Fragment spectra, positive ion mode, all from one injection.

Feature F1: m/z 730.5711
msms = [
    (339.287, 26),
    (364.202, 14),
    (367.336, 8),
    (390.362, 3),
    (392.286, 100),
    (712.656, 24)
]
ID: Composition C41H81NO7P+; not identified further. tR 3637 s.

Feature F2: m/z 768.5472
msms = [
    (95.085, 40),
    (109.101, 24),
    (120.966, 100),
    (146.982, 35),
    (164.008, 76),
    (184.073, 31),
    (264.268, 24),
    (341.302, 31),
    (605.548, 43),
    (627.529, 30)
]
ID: Best ion formula, uncertain: C41H80NNaO8P+. Likely class: Glycerophospholipids. tR 3568 s.
Assigned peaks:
- 95.085 = C7H11+
- 109.101 = C8H13+
- 146.982 = C2H5NaO4P+
- 164.008 = C2H8NNaO4P+
- 264.268 = C18H34N+
- 627.529 = C39H72NaO4+

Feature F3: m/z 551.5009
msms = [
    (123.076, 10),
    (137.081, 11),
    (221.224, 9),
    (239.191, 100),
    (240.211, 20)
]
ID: Best ion formula, uncertain: C35H67O4+. tR 3646 s.

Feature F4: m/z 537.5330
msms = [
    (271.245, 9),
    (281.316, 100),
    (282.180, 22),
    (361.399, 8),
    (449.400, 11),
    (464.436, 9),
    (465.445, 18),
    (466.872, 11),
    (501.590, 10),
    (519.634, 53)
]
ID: Composition C34H69N2O2+; not identified further. This scan alone may not settle the call. tR 3563 s.

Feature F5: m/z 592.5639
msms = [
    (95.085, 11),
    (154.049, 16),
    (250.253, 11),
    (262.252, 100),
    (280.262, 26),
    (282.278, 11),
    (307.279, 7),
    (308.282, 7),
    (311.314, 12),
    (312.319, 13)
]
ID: A weak lead: Cer 38:2;O2, C38H73NO3, [M+H]+. tR 3550 s.
Assigned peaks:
- 95.085 = C7H11+
- 250.253 = C17H32N+
- 262.252 = C18H32N+
- 280.262 = C18H34NO+
- 282.278 = C18H36NO+

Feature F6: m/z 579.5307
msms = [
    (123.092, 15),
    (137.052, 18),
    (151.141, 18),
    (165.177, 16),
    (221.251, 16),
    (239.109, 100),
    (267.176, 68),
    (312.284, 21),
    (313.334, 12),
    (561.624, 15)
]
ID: Composition C37H71O4+; not identified further. This scan alone may not settle the call. tR 3546 s.

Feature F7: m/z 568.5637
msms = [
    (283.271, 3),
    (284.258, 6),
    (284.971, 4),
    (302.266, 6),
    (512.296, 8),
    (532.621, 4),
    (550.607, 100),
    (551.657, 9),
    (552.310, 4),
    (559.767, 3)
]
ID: Best ion formula, uncertain: C36H74NO3+. Much of the strong signal is not assigned to this ion. tR 3572 s.

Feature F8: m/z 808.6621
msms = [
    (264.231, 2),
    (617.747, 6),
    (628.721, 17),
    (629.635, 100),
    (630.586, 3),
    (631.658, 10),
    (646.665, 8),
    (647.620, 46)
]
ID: Composition C48H90NO8+; not identified further. This scan alone may not settle the call. tR 3608 s.

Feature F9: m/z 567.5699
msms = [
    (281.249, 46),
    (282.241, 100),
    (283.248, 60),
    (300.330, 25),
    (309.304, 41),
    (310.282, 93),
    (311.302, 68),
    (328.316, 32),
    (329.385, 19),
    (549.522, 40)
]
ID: Best ion formula, uncertain: C36H73N2O2+. The selected precursor is its M+2 isotope peak. tR 3604 s.

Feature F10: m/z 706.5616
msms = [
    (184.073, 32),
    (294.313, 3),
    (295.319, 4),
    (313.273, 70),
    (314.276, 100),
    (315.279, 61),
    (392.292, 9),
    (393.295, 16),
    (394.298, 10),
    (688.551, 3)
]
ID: Best ion formula, uncertain: C39H79NO7P+. The selected precursor is its M+2 isotope peak. tR 3575 s.

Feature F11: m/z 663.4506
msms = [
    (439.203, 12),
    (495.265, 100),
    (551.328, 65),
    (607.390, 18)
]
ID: [M+H]+ of C42H63O4P, probably Tris(2,4-di-tert-butylphenyl)phosphate, CC(C)(C)c1ccc(OP(=O)(Oc2ccc(C(C)(C)C)cc2C(C)(C)C)Oc2ccc(C(C)(C)C)cc2C(C)(C)C)c(C(C)(C)C)c1. Likely class: Organic phosphoric acids and derivatives. tR 3644 s.
Structure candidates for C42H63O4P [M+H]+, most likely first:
- Tris(2,4-di-tert-butylphenyl)phosphate, CC(C)(C)c1ccc(OP(=O)(Oc2ccc(C(C)(C)C)cc2C(C)(C)C)Oc2ccc(C(C)(C)C)cc2C(C)(C)C)c(C(C)(C)C)c1 0.80
- tris(3,5-ditert-butylphenyl) phosphate, CC(C)(C)c1cc(OP(=O)(Oc2cc(C(C)(C)C)cc(C(C)(C)C)c2)Oc2cc(C(C)(C)C)cc(C(C)(C)C)c2)cc(C(C)(C)C)c1 0.04
- not listed 0.16
Assigned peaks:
- 439.203 = C26H32O4P+
- 495.265 = C30H40O4P+
- 551.328 = C34H48O4P+
- 607.390 = C38H56O4P+ (loss of C4H8)

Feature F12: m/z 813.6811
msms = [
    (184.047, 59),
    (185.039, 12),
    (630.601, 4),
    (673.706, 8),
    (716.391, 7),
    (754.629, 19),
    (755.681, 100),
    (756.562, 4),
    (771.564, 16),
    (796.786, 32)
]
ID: Best ion formula, uncertain: C47H94N2O6P+. This scan alone may not settle the call. tR 3591 s.

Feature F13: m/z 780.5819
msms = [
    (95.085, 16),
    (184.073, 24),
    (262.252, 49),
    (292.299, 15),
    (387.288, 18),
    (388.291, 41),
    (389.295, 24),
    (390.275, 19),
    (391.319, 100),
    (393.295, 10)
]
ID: By mass alone: 95.085 C7H11+. tR 3518 s.

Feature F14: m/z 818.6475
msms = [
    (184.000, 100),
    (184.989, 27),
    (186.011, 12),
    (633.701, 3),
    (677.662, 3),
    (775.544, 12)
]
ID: A weak lead: HexCer 41:2;O2, C47H89NO8, [M+Na]+. This ion alone may not settle the call. tR 3588 s.

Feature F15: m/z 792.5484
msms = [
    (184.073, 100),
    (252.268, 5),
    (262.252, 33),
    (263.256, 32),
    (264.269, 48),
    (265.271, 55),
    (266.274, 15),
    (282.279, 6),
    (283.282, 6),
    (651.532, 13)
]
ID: Best ion formula, uncertain: C45H79NO8P+. tR 3522 s.
Assigned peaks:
- 184.073 = C5H15NO4P+
- 252.268 = C17H34N+
- 262.252 = C18H32N+
- 264.269 = C18H34N+
- 282.279 = C18H36NO+

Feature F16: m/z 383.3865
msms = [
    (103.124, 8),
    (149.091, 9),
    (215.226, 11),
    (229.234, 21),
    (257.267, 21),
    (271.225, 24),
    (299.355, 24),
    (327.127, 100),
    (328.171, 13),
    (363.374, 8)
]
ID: Best ion formula, uncertain: C25H51O2+. This scan alone may not settle the call. Much of the strong signal is not assigned to this ion. tR 3560 s.

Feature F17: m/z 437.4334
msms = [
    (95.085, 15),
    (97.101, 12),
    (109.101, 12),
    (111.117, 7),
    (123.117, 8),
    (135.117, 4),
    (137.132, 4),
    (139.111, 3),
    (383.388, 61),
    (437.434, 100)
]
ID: Best ion formula, uncertain: C29H57O2+. This ion alone may not settle the call. tR 3558 s.
Assigned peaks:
- 95.085 = C7H11+
- 97.101 = C7H13+
- 109.101 = C8H13+
- 111.117 = C8H15+
- 123.117 = C9H15+
- 135.117 = C10H15+
- 137.132 = C10H17+
- 139.111 = C9H15O+
- 383.388 = C25H51O2+ (loss of C4H6)
- 437.434 = C29H57O2+ (precursor)

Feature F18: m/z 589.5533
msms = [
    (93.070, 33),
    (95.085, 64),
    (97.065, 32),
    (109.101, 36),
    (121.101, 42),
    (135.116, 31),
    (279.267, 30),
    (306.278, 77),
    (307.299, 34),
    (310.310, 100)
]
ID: Best ion formula, uncertain: C39H73O3+. tR 3592 s.
Assigned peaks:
- 93.070 = C7H9+
- 95.085 = C7H11+
- 97.065 = C6H9O+
- 109.101 = C8H13+
- 121.101 = C9H13+
- 135.116 = C10H15+
- 279.267 = C19H35O+
- 307.299 = C21H39O+

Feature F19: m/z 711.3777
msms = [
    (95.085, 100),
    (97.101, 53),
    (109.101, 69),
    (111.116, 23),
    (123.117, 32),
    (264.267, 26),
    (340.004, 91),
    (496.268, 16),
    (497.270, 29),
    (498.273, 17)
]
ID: By mass alone: 123.117 C9H15+, 111.116 C8H15+, 109.101 C8H13+, 97.101 C7H13+, 95.085 C7H11+. tR 3639 s.

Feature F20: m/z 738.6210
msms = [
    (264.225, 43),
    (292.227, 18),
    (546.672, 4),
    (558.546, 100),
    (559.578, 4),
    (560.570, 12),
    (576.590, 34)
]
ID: C44H84NO7+; most likely C44H85NO8 as [M+H-H2O]+. No structure assigned. Likely class: Sphingolipids. This scan alone may not settle the call. tR 3494 s.
Assigned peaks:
- 292.227 = C18H30NO2+
- 558.546 = C34H72NO4+

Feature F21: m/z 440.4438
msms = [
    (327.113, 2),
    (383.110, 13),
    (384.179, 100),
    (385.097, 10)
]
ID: Best ion formula, uncertain: C28H58NO2+. Much of the strong signal is not assigned to this ion. tR 3567 s.

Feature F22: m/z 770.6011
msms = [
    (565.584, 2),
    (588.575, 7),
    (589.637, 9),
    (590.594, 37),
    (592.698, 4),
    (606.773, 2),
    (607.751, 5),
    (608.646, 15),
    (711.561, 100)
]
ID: C42H86NNaO7P+; most likely C42H86NO7P as [M+Na]+. No structure assigned. Likely class: Glycerophospholipids. This scan alone may not settle the call. tR 3538 s.
Assigned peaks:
- 711.561 = C40H81NaO6P+ (loss of C2H5NO)

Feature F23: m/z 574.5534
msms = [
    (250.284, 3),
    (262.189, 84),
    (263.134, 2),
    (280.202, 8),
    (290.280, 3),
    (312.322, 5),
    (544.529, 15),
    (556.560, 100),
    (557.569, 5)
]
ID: Best ion formula, uncertain: C38H72NO2+. This scan alone may not settle the call. Much of the strong signal is not assigned to this ion. tR 3548 s.

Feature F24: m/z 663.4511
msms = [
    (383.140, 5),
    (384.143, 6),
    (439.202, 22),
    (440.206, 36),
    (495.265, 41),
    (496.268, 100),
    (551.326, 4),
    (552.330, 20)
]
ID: Tentatively Tris(2,4-di-tert-butylphenyl)phosphate, CC(C)(C)c1ccc(OP(=O)(Oc2ccc(C(C)(C)C)cc2C(C)(C)C)Oc2ccc(C(C)(C)C)cc2C(C)(C)C)c(C(C)(C)C)c1 (C42H63O4P, [M+H]+). Much of the strong signal is not assigned to this ion. tR 3559 s.

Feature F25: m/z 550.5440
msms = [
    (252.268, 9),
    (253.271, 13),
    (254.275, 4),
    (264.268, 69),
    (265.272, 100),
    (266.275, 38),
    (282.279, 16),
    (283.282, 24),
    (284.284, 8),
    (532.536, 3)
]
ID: Composition C36H70NO2+; not identified further. The selected precursor is its M+2 isotope peak. tR 3506 s.

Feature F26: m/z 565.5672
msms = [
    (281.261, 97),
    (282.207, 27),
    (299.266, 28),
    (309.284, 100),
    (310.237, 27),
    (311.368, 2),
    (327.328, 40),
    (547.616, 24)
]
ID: Composition C36H73N2O2+; not identified further. This scan alone may not settle the call. Much of the strong signal is not assigned to this ion. tR 3596 s.

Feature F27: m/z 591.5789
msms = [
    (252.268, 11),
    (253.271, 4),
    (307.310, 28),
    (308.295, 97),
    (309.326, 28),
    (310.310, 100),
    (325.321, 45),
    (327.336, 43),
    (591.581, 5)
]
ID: Tentatively N-[2-[[(Z)-octadec-9-enoyl]amino]ethyl]octadecanamide, CCCCCCCCC=CCCCCCCCC(=O)NCCNC(=O)CCCCCCCCCCCCCCCCC or a related isomer (C38H74N2O2, [M+H]+). Likely class: Fatty Acyls. tR 3635 s.
Structure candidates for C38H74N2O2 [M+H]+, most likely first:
- N-[2-[[(Z)-octadec-9-enoyl]amino]ethyl]octadecanamide, CCCCCCCCC=CCCCCCCCC(=O)NCCNC(=O)CCCCCCCCCCCCCCCCC 0.64
- not listed 0.36
Assigned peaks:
- 252.268 = C17H34N+
- 307.310 = C20H39N2+
- 308.295 = C20H38NO+
- 309.326 = C20H41N2+
- 310.310 = C20H40NO+
- 325.321 = C20H41N2O+
- 327.336 = C20H43N2O+
- 591.581 = C38H75N2O2+ (precursor)

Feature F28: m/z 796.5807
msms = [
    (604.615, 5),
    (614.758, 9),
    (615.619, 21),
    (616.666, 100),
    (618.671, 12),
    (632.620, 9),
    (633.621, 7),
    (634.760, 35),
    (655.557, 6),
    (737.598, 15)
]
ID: Best ion formula, uncertain: C45H83NO8P+. Much of the strong signal is not assigned to this ion. tR 3534 s.

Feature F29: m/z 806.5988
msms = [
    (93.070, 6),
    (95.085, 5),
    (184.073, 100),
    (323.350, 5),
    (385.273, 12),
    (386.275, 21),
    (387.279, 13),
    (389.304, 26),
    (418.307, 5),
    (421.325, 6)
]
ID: Best ion formula, uncertain: C47H85NO7P+. tR 3588 s.
Assigned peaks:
- 93.070 = C7H9+
- 95.085 = C7H11+
- 184.073 = C5H15NO4P+
- 385.273 = C25H37O3+
- 389.304 = C25H41O3+
- 418.307 = C22H45NO4P+

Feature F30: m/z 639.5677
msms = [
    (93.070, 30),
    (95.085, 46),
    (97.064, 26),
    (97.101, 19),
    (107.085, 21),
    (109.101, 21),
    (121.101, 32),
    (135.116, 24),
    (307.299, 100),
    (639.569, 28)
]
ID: Best ion formula, uncertain: C43H75O3+. tR 3583 s.
Assigned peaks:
- 93.070 = C7H9+
- 95.085 = C7H11+
- 97.064 = C6H9O+
- 97.101 = C7H13+
- 107.085 = C8H11+
- 109.101 = C8H13+
- 121.101 = C9H13+
- 135.116 = C10H15+
- 307.299 = C21H39O+
- 639.569 = C43H75O3+ (precursor)

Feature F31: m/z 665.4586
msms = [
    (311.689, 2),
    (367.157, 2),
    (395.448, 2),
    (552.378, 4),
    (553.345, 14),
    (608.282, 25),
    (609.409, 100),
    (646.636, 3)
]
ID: Best ion formula, uncertain: C42H64O4P+. The selected precursor is its M+2 isotope peak. tR 3498 s.

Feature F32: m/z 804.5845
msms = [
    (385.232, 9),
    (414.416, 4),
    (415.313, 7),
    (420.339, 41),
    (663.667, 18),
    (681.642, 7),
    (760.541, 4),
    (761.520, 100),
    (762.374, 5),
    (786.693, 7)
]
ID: Composition C47H83NO7P+; not identified further. This scan alone may not settle the call. Much of the strong signal is not assigned to this ion. tR 3584 s.

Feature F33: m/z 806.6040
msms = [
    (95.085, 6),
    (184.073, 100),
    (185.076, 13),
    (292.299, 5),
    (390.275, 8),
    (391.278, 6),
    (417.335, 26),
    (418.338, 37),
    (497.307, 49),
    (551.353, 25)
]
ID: Best ion formula, uncertain: C47H85NO7P+. This scan alone may not settle the call. tR 3552 s.
Assigned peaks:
- 95.085 = C7H11+
- 184.073 = C5H15NO4P+
- 292.299 = C20H38N+
- 390.275 = C20H41NO4P+
- 417.335 = C27H45O3+

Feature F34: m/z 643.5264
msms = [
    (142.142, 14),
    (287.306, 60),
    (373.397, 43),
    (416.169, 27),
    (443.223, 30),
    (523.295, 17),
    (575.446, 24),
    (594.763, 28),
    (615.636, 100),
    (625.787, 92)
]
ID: Composition C41H71O5+; not identified further. This scan alone may not settle the call. tR 3536 s.

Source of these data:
Species: Mus musculus
Mass spectrometer: LTQ Orbitrap Velos
Study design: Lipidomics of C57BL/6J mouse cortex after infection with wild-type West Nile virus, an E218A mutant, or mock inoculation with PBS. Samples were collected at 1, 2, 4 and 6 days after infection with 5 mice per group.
Extract: MPLEx chloroform/methanol, lipid phase
Strain: C57BL/6J
Time: 1 days
Method: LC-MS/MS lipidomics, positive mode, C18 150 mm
Treatment: wild-type West Nile virus
Material: brain cortex
Dataset: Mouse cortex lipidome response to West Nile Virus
